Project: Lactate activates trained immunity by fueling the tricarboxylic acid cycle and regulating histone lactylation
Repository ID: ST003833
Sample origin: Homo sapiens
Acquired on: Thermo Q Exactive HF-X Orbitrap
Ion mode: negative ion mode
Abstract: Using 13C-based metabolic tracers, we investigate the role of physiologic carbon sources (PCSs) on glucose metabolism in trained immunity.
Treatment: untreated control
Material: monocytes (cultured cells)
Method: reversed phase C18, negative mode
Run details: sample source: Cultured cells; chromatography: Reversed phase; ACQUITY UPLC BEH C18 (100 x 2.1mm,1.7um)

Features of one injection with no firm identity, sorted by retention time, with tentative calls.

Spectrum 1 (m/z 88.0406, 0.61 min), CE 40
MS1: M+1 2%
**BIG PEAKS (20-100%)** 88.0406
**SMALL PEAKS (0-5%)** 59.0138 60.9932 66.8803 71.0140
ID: Composition C3H6NO2-; not identified further. Possibly formed in the source.

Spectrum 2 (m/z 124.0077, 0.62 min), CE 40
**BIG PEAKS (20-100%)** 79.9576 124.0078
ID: Tentatively Taurine, NCCS(=O)(=O)O (C2H7NO3S, [M-H]-). Class: Organic sulfonic acids and derivatives.
Candidates for C2H7NO3S [M-H]-, with the chance of each: 0.62 Taurine, NCCS(=O)(=O)O | 0.38 none of these

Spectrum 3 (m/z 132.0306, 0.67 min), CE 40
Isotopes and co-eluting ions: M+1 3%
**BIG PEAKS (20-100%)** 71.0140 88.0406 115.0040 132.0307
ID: Tentatively Aspartic acid, NC(CC(=O)O)C(=O)O (C4H7NO4, [M-H]-). Class: Carboxylic acids and derivatives.
Candidates for C4H7NO4 [M-H]-, with the chance of each: 0.55 Aspartic acid, NC(CC(=O)O)C(=O)O | 0.45 none of these
Peaks: 71.0140 C3H3O2- | 88.0406 C3H6NO2- | 115.0040 C4H3O4- | 132.0307 C4H6NO4- precursor

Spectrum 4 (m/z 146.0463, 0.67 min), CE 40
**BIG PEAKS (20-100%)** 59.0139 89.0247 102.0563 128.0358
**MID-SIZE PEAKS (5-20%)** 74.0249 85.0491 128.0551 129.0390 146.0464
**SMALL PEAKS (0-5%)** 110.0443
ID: Ion C5H8NO4-, likely [M-H]- of C5H9NO4; structure open. The spectrum may be mixed.
Candidates for C5H9NO4 [M-H]-, with the chance of each: 0.18 glutamic acid, NC(CCC(=O)O)C(=O)O | 0.07 threo-beta-Methylaspartic acid, CC(C(=O)O)C(N)C(=O)O | 0.04 3-Aminopentanedioic acid, NC(CC(=O)O)CC(=O)O | 0.71 none of these
Peaks: 59.0139 C2H3O2- | 74.0249 C2H4NO2- | 89.0247 C3H5O3- | 102.0563 C4H8NO2- | 128.0358 C5H6NO3- | 146.0464 C5H8NO4- precursor

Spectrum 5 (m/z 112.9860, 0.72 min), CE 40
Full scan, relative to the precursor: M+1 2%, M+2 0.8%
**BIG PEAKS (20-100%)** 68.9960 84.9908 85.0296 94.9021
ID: Tentatively Trifluoroacetic acid, O=C(O)C(F)(F)F (C2HF3O2, [M-H]-).
Candidates for C2HF3O2 [M-H]-, with the chance of each: 0.50 Trifluoroacetic acid, O=C(O)C(F)(F)F | 0.08 2,2-difluoro-2-hydroxyacetyl fluoride, O=C(F)C(O)(F)F | 0.42 none of these
Peaks: 68.9960 CF3- | 84.9908 CF3O-

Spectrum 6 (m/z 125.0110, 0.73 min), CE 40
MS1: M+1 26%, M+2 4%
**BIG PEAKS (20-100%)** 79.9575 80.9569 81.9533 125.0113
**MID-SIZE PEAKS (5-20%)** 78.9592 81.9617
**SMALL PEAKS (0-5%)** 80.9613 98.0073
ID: Likely Taurine, NCCS(=O)(=O)O (C2H7NO3S, [M-H]-). What was isolated is the M+1 isotope of that ion.

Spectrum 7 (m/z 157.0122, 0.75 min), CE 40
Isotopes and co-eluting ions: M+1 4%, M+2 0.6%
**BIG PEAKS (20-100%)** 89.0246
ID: Tentative composition C5H2N4NaO-. Another ion of the same compound would help confirm this. Some main peaks are unassigned, so the spectrum may be mixed.

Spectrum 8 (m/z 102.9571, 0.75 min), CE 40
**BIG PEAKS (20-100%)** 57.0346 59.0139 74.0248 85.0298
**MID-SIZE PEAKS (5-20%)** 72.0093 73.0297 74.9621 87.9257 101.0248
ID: Not annotated. The spectrum may be mixed.

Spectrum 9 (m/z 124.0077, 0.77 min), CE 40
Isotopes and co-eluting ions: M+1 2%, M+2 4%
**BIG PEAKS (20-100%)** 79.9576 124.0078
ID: Tentatively Taurine, NCCS(=O)(=O)O (C2H7NO3S, [M-H]-). Class: Organic sulfonic acids and derivatives.
Candidates for C2H7NO3S [M-H]-, with the chance of each: 0.62 Taurine, NCCS(=O)(=O)O | 0.38 none of these

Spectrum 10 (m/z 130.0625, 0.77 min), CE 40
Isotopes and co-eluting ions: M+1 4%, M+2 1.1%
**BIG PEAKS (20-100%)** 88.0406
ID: Ion C4H8N3O2-, likely [M-H]- of C4H9N3O2; structure open. This scan alone may not settle the call.
Candidates for C4H9N3O2 [M-H]-, with the chance of each: 0.13 Creatine, CN(CC(=O)O)C(=N)N | 0.87 none of these
Peaks: 88.0406 C3H6NO2-

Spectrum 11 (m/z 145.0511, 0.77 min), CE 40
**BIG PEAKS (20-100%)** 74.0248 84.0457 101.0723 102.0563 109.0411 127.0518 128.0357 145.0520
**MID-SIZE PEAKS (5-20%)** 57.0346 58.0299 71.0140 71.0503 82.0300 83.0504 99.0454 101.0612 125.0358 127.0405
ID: Tentative composition C6H9O4-. Some main peaks are unassigned, so the spectrum may be mixed. The spectrum may be mixed.

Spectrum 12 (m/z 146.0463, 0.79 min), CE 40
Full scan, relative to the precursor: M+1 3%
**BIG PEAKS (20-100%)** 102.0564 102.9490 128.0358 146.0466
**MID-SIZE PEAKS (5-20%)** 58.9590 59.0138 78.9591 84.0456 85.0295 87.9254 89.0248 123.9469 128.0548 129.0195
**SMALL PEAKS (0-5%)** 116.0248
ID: Likely glutamic acid, NC(CCC(=O)O)C(=O)O (C5H9NO4, [M-H]-). Class: Carboxylic acids and derivatives.
Candidates for C5H9NO4 [M-H]-, with the chance of each: 0.87 glutamic acid, NC(CCC(=O)O)C(=O)O | 0.13 none of these
Peaks: 59.0138 C2H3O2- acetate or sugar cross-ring ion | 84.0456 C4H6NO- | 85.0295 C4H5O2- | 89.0248 C3H5O3- | 102.0564 C4H8NO2- | 128.0358 C5H6NO3- | 129.0195 C5H5O4- | 146.0466 C5H8NO4- precursor

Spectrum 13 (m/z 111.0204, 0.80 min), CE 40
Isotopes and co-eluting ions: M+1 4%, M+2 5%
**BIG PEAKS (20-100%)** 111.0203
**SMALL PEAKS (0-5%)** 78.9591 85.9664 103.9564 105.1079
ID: Tentative composition C4H3N2O2-.

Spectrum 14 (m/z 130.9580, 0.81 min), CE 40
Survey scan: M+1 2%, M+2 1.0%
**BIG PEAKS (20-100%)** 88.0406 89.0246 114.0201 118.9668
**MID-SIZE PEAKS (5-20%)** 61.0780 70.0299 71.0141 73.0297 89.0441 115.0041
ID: No annotation.

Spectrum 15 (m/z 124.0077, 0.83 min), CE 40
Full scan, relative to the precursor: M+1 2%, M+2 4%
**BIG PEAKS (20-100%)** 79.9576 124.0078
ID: Tentatively Taurine, NCCS(=O)(=O)O (C2H7NO3S, [M-H]-). Class: Organic sulfonic acids and derivatives.
Candidates for C2H7NO3S [M-H]-, with the chance of each: 0.62 Taurine, NCCS(=O)(=O)O | 0.38 none of these

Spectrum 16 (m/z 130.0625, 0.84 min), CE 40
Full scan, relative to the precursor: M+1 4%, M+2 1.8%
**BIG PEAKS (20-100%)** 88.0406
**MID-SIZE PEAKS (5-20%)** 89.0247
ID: Ion C4H8N3O2-, likely [M-H]- of C4H9N3O2; structure open.
Candidates for C4H9N3O2 [M-H]-, with the chance of each: 0.14 Creatine, CN(CC(=O)O)C(=N)N | 0.86 none of these
Peaks: 88.0406 C3H6NO2-

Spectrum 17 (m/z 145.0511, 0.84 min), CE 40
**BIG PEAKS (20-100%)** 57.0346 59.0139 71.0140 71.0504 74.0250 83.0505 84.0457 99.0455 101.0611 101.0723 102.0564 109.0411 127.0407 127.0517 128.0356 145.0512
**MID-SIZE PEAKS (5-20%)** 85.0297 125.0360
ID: Composition C6H9O4-; not identified further. The spectrum may be mixed.

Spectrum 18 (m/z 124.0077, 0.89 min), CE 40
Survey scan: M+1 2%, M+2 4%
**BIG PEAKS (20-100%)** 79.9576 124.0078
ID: Tentatively Taurine, NCCS(=O)(=O)O (C2H7NO3S, [M-H]-). Class: Organic sulfonic acids and derivatives.
Candidates for C2H7NO3S [M-H]-, with the chance of each: 0.62 Taurine, NCCS(=O)(=O)O | 0.38 none of these

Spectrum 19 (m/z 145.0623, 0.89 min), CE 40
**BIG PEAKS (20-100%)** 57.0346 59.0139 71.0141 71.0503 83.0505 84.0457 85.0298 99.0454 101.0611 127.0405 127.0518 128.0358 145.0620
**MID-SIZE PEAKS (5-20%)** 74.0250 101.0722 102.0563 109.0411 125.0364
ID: Composition C5H9N2O3-; not identified further. The spectrum may be mixed.
Peaks: 57.0346 C3H5O- | 59.0139 C2H3O2- | 71.0141 C3H3O2- | 71.0503 C4H7O- | 74.0250 C2H4NO2- | 84.0457 C4H6NO- | 85.0298 C4H5O2- | 101.0722 C4H9N2O- | 102.0563 C4H8NO2- | 109.0411 C5H5N2O- | 127.0518 C5H7N2O2- | 128.0358 C5H6NO3- | 145.0620 C5H9N2O3- precursor

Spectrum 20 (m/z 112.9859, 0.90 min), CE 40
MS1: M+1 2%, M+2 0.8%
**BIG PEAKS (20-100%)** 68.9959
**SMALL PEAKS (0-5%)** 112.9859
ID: Tentatively Trifluoroacetic acid, O=C(O)C(F)(F)F (C2HF3O2, [M-H]-).
Candidates for C2HF3O2 [M-H]-, with the chance of each: 0.60 Trifluoroacetic acid, O=C(O)C(F)(F)F | 0.08 2,2-difluoro-2-hydroxyacetyl fluoride, O=C(F)C(O)(F)F | 0.04 3,3,4-trifluorodioxetane, FC1OOC1(F)F | 0.28 none of these
Peaks: 68.9959 CF3- | 112.9859 C2F3O2- precursor

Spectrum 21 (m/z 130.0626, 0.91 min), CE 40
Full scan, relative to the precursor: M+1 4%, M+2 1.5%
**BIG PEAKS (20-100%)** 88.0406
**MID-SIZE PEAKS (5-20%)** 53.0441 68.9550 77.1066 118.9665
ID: Ion C4H8N3O2-, likely [M-H]- of C4H9N3O2; structure open.
Candidates for C4H9N3O2 [M-H]-, with the chance of each: 0.34 Creatine, CN(CC(=O)O)C(=N)N | 0.03 3-Guanidinopropionic acid, NC(N)=NCCC(=O)O | 0.63 none of these
Peaks: 88.0406 C3H6NO2-

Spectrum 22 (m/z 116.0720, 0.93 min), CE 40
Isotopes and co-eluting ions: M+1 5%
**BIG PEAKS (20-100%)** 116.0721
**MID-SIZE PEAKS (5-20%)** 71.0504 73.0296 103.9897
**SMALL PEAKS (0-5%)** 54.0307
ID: Ion C5H10NO2-, likely [M-H]- of C5H11NO2; structure open.
Peaks: 71.0504 C4H7O- | 73.0296 C3H5O2- | 116.0721 C5H10NO2- precursor

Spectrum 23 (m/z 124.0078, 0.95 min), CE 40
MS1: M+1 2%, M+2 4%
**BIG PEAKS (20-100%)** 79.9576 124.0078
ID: Tentatively Taurine, NCCS(=O)(=O)O (C2H7NO3S, [M-H]-). Class: Organic sulfonic acids and derivatives.
Candidates for C2H7NO3S [M-H]-, with the chance of each: 0.62 Taurine, NCCS(=O)(=O)O | 0.38 none of these

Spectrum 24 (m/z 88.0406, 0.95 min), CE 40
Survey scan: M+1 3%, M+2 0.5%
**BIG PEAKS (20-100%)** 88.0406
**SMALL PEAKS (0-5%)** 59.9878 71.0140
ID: Composition C3H6NO2-; not identified further. This scan alone may not settle the call.
Candidates for C3H7NO2 [M-H]-, with the chance of each: 0.13 Alanine, CC(N)C(=O)O | 0.09 Lactamide, CC(O)C(N)=O | 0.04 2-amino-3-methyloxiran-2-ol, CC1OC1(N)O | 0.74 none of these
Peaks: 71.0140 C3H3O2- | 88.0406 C3H6NO2- precursor

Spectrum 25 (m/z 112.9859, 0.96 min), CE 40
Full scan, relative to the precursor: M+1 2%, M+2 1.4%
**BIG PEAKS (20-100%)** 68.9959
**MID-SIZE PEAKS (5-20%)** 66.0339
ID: Tentatively Trifluoroacetic acid, O=C(O)C(F)(F)F (C2HF3O2, [M-H]-). Class: Carboxylic acids and derivatives. This scan alone may not settle the call.
Candidates for C2HF3O2 [M-H]-, with the chance of each: 0.54 Trifluoroacetic acid, O=C(O)C(F)(F)F | 0.10 2,2-difluoro-2-hydroxyacetyl fluoride, O=C(F)C(O)(F)F | 0.04 3,3,4-trifluorodioxetane, FC1OOC1(F)F | 0.32 none of these
Peaks: 68.9959 CF3-
